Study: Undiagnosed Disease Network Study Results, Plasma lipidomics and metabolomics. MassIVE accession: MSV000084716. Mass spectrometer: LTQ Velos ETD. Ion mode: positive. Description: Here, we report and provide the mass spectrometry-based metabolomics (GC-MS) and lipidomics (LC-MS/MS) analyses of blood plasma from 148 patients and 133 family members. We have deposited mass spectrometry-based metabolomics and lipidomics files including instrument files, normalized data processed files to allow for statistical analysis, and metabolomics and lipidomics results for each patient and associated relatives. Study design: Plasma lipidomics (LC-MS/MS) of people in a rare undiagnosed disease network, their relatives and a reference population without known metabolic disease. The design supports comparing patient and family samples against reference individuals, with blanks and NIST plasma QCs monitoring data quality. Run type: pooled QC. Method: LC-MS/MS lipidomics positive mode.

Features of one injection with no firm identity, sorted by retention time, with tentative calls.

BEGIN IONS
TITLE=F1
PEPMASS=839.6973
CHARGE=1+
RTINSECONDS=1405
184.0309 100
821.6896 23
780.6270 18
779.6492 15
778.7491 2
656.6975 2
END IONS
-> C49H96N2O6P+; most likely C49H95N2O6P as [M+H]+. No structure assigned. Class: Sphingolipids. This scan alone may not settle the call. Confidence 0.85.
Peaks:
780.6270 C46H87NO6P+ (loss of C3H9N)
821.6896 C49H94N2O5P+ (loss of H2O)

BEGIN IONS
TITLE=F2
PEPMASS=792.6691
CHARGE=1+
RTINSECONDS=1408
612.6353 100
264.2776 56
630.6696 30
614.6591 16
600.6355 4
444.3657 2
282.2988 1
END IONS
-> Tentative composition C48H90NO7+. Much of the strong signal is not assigned to this ion.

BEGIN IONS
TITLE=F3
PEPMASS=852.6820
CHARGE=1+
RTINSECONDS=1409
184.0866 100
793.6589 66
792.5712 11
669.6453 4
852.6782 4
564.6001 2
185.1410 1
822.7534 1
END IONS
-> Tentative composition C50H95NO7P+. This scan alone may not settle the call. Confidence 0.72.
